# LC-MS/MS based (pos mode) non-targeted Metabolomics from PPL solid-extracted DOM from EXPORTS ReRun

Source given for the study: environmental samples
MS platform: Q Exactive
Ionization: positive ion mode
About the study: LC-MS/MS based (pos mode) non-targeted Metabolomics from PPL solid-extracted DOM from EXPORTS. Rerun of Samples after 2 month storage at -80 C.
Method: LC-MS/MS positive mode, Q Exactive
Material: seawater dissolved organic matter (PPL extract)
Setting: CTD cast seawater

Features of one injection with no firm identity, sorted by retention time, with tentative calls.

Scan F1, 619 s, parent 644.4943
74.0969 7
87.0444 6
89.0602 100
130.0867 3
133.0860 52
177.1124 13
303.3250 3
Main product ions: 177.1124 C8H17O4+, 133.0860 C6H13O3+, 89.0602 C4H9O2+, 87.0444 C4H7O2+. [M+NH4]+ of C32H66O11; a weak lead is CCCCCCCCCCCCOCCOCCOCCOCCOCCOCCOCCOCCOCCOCCO or something close to it. Class: Organooxygen compounds. (p = 0.65).
Structure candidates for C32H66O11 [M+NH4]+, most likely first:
CCCCCCCCCCCCOCCOCCOCCOCCOCCOCCOCCOCCOCCOCCO (65%)
other (35%)

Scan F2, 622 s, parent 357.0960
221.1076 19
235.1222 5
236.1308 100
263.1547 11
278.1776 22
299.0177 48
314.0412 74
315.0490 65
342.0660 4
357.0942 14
Neutral losses: C3H6 to 315.0490. Fragments: 263.1547 C18H19N2+, 221.1076 C15H13N2+. Ion formula probably C19H22BrN2+.

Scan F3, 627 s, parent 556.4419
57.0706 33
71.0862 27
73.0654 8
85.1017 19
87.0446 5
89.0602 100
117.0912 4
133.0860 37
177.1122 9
Fragments: 177.1122 C8H17O4+, 133.0860 C6H13O3+, 89.0602 C4H9O2+, 85.1017 C6H13+, 71.0862 C5H11+, 57.0706 C4H9+. Likely Octaethylene glycol monododecyl ether, CCCCCCCCCCCCOCCOCCOCCOCCOCCOCCOCCOCCO or a close isomer (C28H58O9, [M+NH4]+). (p = 0.74).
Structure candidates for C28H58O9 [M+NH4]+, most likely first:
Octaethylene glycol monododecyl ether, CCCCCCCCCCCCOCCOCCOCCOCCOCCOCCOCCOCCO (74%)
other (26%)

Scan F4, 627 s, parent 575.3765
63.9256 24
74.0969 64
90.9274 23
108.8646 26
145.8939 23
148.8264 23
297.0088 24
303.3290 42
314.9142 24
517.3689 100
Composition C28H56NaO10+; not identified further. This ion alone may not settle the call.

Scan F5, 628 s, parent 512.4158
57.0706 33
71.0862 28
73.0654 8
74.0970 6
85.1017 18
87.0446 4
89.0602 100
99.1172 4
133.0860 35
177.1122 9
[M+NH4]+ of C26H54O8; a weak lead is Dodecylheptaglycol, CCCCCCCCCCCCOCCOCCOCCOCCOCCOCCOCCO or something close to it. Class: Organooxygen compounds. (p = 0.53).
Structure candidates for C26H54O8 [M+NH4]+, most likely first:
Dodecylheptaglycol, CCCCCCCCCCCCOCCOCCOCCOCCOCCOCCOCCO (53%)
other (47%)

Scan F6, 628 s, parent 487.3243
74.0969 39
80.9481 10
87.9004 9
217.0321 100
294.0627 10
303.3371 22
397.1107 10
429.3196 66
Assigned ions: 429.3196 C22H46NaO6+, 217.0321 C6H10NaO7+. C24H48NaO8+; most likely C24H48O8 as [M+Na]+. No structure assigned. (p = 0.77).
Structure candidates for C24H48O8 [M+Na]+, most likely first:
3,6,9,12,15,18-Hexaoxatriacontanoic acid, CCCCCCCCCCCCOCCOCCOCCOCCOCCOCC(=O)O (33%)
other (67%)

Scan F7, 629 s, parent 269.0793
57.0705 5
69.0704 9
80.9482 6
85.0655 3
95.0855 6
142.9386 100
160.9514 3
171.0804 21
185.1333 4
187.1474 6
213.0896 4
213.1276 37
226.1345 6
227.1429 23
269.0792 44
Low-mass fragments fit 95.0855 C7H11+, 69.0704 C5H9+.

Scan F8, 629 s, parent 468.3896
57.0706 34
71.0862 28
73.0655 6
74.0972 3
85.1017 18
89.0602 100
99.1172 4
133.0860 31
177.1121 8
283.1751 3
[M+NH4]+ of C24H50O7; a weak lead is Hexaethylene glycol monododecyl ether, CCCCCCCCCCCCOCCOCCOCCOCCOCCOCCO or something close to it. Class: Organooxygen compounds. (p = 0.57).
Structure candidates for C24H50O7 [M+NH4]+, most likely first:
Hexaethylene glycol monododecyl ether, CCCCCCCCCCCCOCCOCCOCCOCCOCCOCCO (57%)
other (43%)

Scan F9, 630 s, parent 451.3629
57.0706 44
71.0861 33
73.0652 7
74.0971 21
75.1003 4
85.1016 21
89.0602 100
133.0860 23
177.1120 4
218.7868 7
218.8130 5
Assigned ions: 85.1016 C6H13+, 73.0652 C4H9O+, 71.0861 C5H11+, 57.0706 C4H9+. [M+H]+ of C24H50O7; a weak lead is Hexaethylene glycol monododecyl ether, CCCCCCCCCCCCOCCOCCOCCOCCOCCOCCO or something close to it. Class: Organooxygen compounds. (p = 0.55).
Structure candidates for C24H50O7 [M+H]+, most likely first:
Hexaethylene glycol monododecyl ether, CCCCCCCCCCCCOCCOCCOCCOCCOCCOCCO (55%)
other (45%)

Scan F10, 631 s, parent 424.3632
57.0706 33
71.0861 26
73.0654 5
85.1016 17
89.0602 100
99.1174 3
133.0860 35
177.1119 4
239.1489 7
Peaks explained: 85.1016 C6H13+, 71.0861 C5H11+, 57.0706 C4H9+. [M+NH4]+ of C22H46O6; a weak lead is Laureth-5, CCCCCCCCCCCCOCCOCCOCCOCCOCCO or something close to it. (p = 0.69).
Structure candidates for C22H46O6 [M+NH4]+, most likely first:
Laureth-5, CCCCCCCCCCCCOCCOCCOCCOCCOCCO (69%)
CCCCCC(C)CCCCCOCCOCCOCCOCCOCCO (7%)
CCCCCCCCC(C)CCOCCOCCOCCOCCOCCO (6%)
CCCCCCC(C)CCCCOCCOCCOCCOCCOCCO (3%)
other (15%)

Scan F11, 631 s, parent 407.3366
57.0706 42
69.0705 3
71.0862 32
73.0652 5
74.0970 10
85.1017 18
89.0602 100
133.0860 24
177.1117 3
Main product ions: 85.1017 C6H13+, 71.0862 C5H11+, 57.0706 C4H9+. Likely Laureth-5, CCCCCCCCCCCCOCCOCCOCCOCCOCCO or a close isomer (C22H46O6, [M+H]+). Class: Organooxygen compounds. (p = 0.88).
Structure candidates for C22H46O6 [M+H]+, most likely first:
Laureth-5, CCCCCCCCCCCCOCCOCCOCCOCCOCCO (88%)
other (12%)

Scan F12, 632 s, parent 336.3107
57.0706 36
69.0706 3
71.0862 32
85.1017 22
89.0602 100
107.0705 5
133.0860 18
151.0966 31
Fragments: 151.0966 C6H15O4+, 71.0862 C5H11+, 57.0706 C4H9+. Likely Triethylene Glycol Monododecyl Ether, CCCCCCCCCCCCOCCOCCOCCO or a close isomer (C18H38O4, [M+NH4]+). Class: Organooxygen compounds. (p = 0.79).
Structure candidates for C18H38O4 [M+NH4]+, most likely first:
Triethylene Glycol Monododecyl Ether, CCCCCCCCCCCCOCCOCCOCCO (79%)
2-[2-[2-(10-methylundecoxy)ethoxy]ethoxy]ethanol, CC(C)CCCCCCCCCOCCOCCOCCO (3%)
other (18%)

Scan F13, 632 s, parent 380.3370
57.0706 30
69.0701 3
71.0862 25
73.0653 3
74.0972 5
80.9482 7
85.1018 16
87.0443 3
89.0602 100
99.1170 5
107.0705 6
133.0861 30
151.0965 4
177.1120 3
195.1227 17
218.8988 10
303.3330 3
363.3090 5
Main product ions: 195.1227 C8H19O5+, 85.1018 C6H13+, 71.0862 C5H11+, 57.0706 C4H9+. Likely 3,6,9,12-Tetraoxatetracosan-1-ol, CCCCCCCCCCCCOCCOCCOCCOCCO or a close isomer (C20H42O5, [M+NH4]+). Class: Organooxygen compounds. (p = 0.80).
Structure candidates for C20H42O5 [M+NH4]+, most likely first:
3,6,9,12-Tetraoxatetracosan-1-ol, CCCCCCCCCCCCOCCOCCOCCOCCO (80%)
2-[2-[2-[2-(5-methylundecoxy)ethoxy]ethoxy]ethoxy]ethanol, CCCCCCC(C)CCCCOCCOCCOCCOCCO (5%)
other (15%)

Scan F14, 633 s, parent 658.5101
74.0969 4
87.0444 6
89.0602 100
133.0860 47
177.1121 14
Assigned ions: 177.1121 C8H17O4+, 133.0860 C6H13O3+, 89.0602 C4H9O2+. C33H72NO11+; most likely C33H68O11 as [M+NH4]+. No structure assigned. (p = 0.78).
Structure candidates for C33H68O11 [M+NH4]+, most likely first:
C13-Alcohol-10-ethoxylate, CCCCCCCCCCCCCOCCOCCOCCOCCOCCOCCOCCOCCOCCOCCO (23%)
CCCCCCCCCCCC(C)OCCOCCOCCOCCOCCOCCOCCOCCOCCOCCO (20%)
CC(C)CCCCCCCCCCOCCOCCOCCOCCOCCOCCOCCOCCOCCOCCO (5%)
other (52%)

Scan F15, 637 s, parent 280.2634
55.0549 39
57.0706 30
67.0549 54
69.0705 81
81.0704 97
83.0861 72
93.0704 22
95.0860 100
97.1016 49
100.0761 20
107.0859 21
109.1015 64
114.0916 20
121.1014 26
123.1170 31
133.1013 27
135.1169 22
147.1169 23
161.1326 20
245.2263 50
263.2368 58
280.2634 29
Neutral losses: NH3 to 263.2368, H2O + NH3 to 245.2263. Peaks explained: 95.0860 C7H11+, 83.0861 C6H11+, 81.0704 C6H9+, 69.0705 C5H9+. Tentatively the lipid FA 18:2 amide (C18H33NO, [M+H]+). (p = 0.66)
